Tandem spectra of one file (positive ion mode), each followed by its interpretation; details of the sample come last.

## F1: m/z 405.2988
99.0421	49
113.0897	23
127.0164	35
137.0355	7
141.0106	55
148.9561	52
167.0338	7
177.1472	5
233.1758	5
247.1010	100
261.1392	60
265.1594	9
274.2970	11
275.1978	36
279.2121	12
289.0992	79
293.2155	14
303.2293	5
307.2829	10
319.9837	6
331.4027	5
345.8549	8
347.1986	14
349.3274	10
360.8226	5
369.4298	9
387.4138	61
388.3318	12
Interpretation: Best ion formula, uncertain: C25H41O4+. A better scan would help confirm this. Much of the strong signal is not assigned to this ion. tR 35.1 min.

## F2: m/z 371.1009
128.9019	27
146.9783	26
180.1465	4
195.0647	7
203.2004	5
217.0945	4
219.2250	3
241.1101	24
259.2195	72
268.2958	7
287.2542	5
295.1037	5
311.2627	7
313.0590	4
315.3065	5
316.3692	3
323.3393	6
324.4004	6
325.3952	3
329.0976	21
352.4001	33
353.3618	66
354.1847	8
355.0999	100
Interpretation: Likely siloxane background ion. A better scan would help confirm this. tR 34.3 min.

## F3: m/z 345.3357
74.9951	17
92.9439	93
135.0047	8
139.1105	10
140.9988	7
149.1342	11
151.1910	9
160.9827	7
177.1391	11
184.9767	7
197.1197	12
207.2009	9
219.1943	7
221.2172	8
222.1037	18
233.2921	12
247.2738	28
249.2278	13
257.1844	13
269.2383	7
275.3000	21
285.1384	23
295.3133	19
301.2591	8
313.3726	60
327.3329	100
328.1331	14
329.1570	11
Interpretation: Assigned ions: 219.1943 C12H27O3+, 139.1105 C9H15O+. Best ion formula, uncertain: C21H45O3+. Much of the strong signal is not assigned to this ion. tR 35.9 min.

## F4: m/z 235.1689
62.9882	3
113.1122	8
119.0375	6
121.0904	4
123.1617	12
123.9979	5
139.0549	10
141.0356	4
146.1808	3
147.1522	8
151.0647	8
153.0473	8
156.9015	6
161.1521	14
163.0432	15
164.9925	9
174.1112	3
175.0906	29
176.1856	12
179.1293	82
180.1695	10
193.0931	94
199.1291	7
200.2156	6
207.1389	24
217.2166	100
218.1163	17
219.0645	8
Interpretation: Precursor loses C2H4 to 207.1389. Best ion formula, uncertain: C15H23O2+. A better scan would help confirm this. Much of the strong signal is not assigned to this ion. tR 35.8 min.

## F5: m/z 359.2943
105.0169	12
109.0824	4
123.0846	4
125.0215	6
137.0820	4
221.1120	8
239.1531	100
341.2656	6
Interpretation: Composition C24H39O2+; not identified further. A better scan would help confirm this. Much of the strong signal is not assigned to this ion. tR 34.8 min.

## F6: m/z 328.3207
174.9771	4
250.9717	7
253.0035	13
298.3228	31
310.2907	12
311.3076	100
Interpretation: Best ion formula, uncertain: C20H42NO2+. Much of the strong signal is not assigned to this ion. tR 35.5 min.

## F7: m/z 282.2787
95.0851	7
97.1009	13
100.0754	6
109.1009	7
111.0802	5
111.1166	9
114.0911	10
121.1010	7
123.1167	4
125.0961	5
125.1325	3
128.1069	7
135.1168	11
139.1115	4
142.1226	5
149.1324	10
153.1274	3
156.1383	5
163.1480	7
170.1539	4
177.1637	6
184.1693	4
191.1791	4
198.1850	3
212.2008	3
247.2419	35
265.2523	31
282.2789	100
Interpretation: Precursor loses NH3 to 265.2523, H2O + NH3 to 247.2419. Tentatively the lipid FA 18:1 amide (C18H35NO, [M+H]+). tR 35.8 min.

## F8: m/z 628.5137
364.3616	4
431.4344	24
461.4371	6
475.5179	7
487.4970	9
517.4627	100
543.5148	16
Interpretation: Likely inorganic or metal-containing ion. A better scan would help confirm this. tR 35.0 min.

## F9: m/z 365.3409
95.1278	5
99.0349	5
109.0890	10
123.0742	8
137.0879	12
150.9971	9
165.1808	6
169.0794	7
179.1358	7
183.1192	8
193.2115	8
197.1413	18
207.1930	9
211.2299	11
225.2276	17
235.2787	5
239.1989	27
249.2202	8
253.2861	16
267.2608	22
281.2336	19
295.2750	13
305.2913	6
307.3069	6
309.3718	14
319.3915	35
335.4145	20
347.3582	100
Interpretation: Composition C24H45O2+; not identified further. A better scan would help confirm this. Much of the strong signal is not assigned to this ion. tR 35.7 min.

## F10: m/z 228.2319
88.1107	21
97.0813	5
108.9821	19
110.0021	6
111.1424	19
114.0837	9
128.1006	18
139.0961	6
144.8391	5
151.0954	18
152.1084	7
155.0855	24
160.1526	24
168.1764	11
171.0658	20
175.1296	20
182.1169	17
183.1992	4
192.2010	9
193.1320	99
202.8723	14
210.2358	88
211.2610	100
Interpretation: Best ion formula, uncertain: C14H30NO+. A better scan would help confirm this. tR 34.2 min.

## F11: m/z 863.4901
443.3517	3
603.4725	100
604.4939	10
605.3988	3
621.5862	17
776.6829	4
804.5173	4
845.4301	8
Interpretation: Best ion formula, uncertain: C48H72NaO12+. tR 34.0 min.

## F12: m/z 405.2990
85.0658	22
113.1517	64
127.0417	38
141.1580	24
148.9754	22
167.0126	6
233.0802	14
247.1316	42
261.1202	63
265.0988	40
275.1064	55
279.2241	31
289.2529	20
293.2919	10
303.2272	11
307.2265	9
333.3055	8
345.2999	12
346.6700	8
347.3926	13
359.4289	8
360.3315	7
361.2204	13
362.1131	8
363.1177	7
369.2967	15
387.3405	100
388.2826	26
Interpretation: Main product ions: 307.2265 C19H31O3+, 289.2529 C20H33O+, 247.1316 C15H19O3+. Best ion formula, uncertain: C25H41O4+. Much of the strong signal is not assigned to this ion. tR 34.1 min.

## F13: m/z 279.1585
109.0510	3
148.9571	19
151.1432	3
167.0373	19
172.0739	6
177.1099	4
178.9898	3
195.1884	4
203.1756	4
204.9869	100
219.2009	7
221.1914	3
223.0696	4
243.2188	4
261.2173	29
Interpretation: Composition C16H23O4+; not identified further. A better scan would help confirm this. Much of the strong signal is not assigned to this ion. tR 35.2 min.

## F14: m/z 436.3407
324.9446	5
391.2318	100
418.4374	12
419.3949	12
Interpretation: Best ion formula, uncertain: C26H46NO4+. A better scan would help confirm this. Much of the strong signal is not assigned to this ion. tR 34.2 min.

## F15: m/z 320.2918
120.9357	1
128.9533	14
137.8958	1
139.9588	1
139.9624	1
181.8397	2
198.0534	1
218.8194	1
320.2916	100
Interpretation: Best ion formula, uncertain: C19H39NNaO+. This ion alone may not settle the call. tR 34.7 min.

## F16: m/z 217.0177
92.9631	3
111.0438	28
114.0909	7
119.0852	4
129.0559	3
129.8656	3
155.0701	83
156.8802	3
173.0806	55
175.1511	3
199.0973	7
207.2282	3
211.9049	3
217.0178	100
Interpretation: By mass alone: 111.0438 C6H7O2+. tR 35.6 min.

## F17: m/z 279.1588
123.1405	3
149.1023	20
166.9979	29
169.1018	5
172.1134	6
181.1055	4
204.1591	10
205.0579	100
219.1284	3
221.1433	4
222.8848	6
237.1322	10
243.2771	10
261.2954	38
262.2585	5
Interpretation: Composition C16H23O4+; not identified further. A better scan would help confirm this. Much of the strong signal is not assigned to this ion. tR 34.0 min.

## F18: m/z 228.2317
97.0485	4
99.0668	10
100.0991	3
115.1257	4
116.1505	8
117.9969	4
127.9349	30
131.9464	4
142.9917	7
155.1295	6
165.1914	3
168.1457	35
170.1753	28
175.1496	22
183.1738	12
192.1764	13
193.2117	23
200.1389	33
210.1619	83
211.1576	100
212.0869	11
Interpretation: Precursor loses C2H7N to 183.1738. Best ion formula, uncertain: C14H30NO+. A better scan would help confirm this. tR 35.2 min.

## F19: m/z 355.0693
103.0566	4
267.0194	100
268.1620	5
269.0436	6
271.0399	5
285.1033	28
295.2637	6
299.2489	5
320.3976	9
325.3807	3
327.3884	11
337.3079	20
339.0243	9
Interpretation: Likely siloxane background ion. A better scan would help confirm this. tR 34.1 min.

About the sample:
Source: Homo sapiens
Mass spectrometer: LTQ Orbitrap Velos
Method: lipidomics, positive mode
Treatment: icMERS-CoV infection
Material: Calu-3 2B4 cells
Time: 0 hours
Project: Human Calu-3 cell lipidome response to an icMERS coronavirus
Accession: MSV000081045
